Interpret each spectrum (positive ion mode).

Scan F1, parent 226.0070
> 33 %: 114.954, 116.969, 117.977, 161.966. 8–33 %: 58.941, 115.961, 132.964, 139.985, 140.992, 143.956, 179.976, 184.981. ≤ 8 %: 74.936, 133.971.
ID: Likely inorganic or metal-containing ion. Estimated probability 0.80. Retention 442 s.

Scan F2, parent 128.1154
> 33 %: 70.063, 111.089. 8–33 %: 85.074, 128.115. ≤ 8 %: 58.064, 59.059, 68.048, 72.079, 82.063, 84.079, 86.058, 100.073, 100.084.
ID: Losses from the precursor: NH3 to 111.089. Fragments with one fitting formula: 70.063 C4H8N+, 58.064 C3H8N+. Retention 432 s.

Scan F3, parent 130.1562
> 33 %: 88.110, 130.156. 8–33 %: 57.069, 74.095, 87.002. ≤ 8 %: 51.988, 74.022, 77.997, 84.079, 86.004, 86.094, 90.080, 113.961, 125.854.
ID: Losses from the precursor: C3H6 to 88.110, C4H8 to 74.095. Fragments with one fitting formula: 57.069 C4H9+. Retention 395 s.

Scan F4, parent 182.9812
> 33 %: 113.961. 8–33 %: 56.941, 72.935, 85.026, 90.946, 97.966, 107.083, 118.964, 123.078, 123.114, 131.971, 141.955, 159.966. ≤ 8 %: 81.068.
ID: Likely inorganic or metal-containing ion. Estimated probability 0.80. Retention 383 s.

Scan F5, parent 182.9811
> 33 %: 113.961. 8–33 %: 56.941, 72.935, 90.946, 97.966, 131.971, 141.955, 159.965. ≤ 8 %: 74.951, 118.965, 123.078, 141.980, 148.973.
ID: Likely inorganic or metal-containing ion. Estimated probability 0.80. Retention 429 s.

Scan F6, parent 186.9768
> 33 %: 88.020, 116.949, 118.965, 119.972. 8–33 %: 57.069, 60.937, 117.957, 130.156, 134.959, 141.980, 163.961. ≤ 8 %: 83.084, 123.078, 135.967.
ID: Likely inorganic or metal-containing ion. Estimated probability 0.80. Retention 447 s.

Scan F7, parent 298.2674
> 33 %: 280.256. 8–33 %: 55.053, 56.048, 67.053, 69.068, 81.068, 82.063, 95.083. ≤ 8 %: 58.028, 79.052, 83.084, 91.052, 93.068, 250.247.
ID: Losses from the precursor: H2O to 280.256. Fragments with one fitting formula: 69.068 C5H9+, 56.048 C3H6N+, 55.053 C4H7+. Retention 384 s.

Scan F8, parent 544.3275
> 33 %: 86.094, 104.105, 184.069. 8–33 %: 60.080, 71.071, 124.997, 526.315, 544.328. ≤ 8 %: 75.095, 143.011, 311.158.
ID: Tentative composition C26H50NNaO7P+. What was isolated is the M+2 isotope of that ion. Retention 446 s.

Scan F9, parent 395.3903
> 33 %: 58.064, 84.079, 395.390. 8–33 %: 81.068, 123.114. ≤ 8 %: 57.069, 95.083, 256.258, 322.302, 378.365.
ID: Fragments with one fitting formula: 58.064 C3H8N+, 57.069 C4H9+. Retention 430 s.

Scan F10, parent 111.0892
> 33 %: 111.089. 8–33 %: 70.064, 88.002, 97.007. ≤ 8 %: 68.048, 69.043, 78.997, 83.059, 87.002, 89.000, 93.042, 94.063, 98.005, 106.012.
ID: Fragments with one fitting formula: 70.064 C4H8N+, 69.043 C3H5N2+. Retention 433 s.

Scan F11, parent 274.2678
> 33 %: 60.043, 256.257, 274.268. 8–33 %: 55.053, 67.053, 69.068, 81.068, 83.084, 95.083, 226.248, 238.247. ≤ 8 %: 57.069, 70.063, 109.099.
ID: Losses from the precursor: H2O to 256.257, 2 H2O to 238.247. Fragments with one fitting formula: 70.063 C4H8N+, 69.068 C5H9+, 60.043 C2H6NO+, 57.069 C4H9+, 55.053 C4H7+. Retention 383 s.

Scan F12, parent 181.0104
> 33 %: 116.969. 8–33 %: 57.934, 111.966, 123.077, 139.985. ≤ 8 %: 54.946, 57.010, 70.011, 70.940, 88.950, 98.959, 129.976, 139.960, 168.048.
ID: Likely inorganic or metal-containing ion. Estimated probability 0.80. Retention 440 s.

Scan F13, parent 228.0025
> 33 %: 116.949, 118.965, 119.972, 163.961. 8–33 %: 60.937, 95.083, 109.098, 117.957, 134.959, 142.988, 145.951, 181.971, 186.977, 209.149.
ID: Likely inorganic or metal-containing ion. Estimated probability 0.80. Retention 448 s.

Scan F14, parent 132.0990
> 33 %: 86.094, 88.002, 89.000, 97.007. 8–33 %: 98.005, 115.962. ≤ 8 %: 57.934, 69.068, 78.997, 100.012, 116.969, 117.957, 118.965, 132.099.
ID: Losses from the precursor: CH2O2 to 86.094. Fragments with one fitting formula: 69.068 C5H9+. Retention 385 s.

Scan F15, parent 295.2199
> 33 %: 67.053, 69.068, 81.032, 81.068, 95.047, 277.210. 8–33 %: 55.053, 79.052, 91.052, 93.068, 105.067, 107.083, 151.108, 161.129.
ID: Losses from the precursor: H2O to 277.210. Fragments with one fitting formula: 69.068 C5H9+, 55.053 C4H7+. Retention 464 s.

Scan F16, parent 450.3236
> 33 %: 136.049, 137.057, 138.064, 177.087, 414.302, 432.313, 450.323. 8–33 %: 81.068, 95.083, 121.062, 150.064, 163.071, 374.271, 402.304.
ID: Losses from the precursor: H2O to 432.313, 2 H2O to 414.302. Retention 461 s.

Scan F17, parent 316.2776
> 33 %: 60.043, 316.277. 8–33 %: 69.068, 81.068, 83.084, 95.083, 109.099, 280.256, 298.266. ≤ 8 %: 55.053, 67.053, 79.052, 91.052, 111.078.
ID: Losses from the precursor: H2O to 298.266, 2 H2O to 280.256. Fragments with one fitting formula: 69.068 C5H9+, 60.043 C2H6NO+, 55.053 C4H7+. Retention 385 s.

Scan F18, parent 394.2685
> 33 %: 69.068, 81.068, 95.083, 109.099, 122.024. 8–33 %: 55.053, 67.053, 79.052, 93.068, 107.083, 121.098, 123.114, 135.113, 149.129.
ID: Fragments with one fitting formula: 69.068 C5H9+, 55.053 C4H7+. Retention 445 s.

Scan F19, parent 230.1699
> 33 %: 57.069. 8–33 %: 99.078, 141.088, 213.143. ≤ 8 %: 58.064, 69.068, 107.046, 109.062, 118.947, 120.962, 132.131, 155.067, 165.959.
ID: Losses from the precursor: NH3 to 213.143. Retention 379 s.

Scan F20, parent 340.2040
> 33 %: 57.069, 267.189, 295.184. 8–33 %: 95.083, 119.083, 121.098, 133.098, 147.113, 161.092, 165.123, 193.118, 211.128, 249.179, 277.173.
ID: Losses from the precursor: CH3NO to 295.184. Fragments with one fitting formula: 57.069 C4H9+. Retention 391 s.

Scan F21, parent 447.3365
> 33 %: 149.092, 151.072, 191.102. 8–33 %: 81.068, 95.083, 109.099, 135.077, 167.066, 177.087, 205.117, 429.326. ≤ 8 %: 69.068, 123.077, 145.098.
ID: Losses from the precursor: H2O to 429.326. Fragments with one fitting formula: 69.068 C5H9+. Retention 471 s.

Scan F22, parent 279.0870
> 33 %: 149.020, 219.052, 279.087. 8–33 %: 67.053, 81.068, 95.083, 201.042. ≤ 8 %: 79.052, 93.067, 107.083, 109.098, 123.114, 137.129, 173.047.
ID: Losses from the precursor: C6H6 to 201.042. Retention 447 s.

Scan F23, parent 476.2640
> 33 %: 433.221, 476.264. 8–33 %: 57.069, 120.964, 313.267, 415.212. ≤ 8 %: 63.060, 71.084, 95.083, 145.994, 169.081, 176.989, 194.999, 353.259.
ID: Fragments with one fitting formula: 71.084 C5H11+, 57.069 C4H9+. Retention 462 s.

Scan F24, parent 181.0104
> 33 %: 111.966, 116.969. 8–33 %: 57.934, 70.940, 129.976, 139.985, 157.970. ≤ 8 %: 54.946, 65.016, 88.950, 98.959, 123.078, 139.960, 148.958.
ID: Likely inorganic or metal-containing ion. Estimated probability 0.80. Retention 474 s.

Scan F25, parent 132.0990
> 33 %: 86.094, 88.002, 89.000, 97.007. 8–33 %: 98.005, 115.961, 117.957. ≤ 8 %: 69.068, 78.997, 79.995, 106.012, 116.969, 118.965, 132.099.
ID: Losses from the precursor: CH2O2 to 86.094. Fragments with one fitting formula: 69.068 C5H9+. Retention 425 s.

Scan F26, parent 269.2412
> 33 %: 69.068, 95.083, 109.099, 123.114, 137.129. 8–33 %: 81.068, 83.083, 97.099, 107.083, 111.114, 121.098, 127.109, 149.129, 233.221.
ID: Losses from the precursor: 2 H2O to 233.221. Fragments with one fitting formula: 69.068 C5H9+. Retention 464 s.

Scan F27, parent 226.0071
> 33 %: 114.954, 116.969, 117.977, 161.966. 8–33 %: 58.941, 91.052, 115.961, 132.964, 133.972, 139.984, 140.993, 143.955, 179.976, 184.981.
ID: Likely inorganic or metal-containing ion. Estimated probability 0.80. Retention 381 s.

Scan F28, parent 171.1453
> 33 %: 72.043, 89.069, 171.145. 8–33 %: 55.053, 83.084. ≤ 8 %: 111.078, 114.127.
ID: No confident match or formula. Retention 393 s.

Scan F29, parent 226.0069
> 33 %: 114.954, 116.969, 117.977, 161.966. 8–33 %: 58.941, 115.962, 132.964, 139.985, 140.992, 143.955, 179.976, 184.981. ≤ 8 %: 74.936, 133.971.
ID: Likely inorganic or metal-containing ion. Estimated probability 0.80. Retention 407 s.

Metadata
Source: Mus musculus
MS platform: Q Exactive
Project: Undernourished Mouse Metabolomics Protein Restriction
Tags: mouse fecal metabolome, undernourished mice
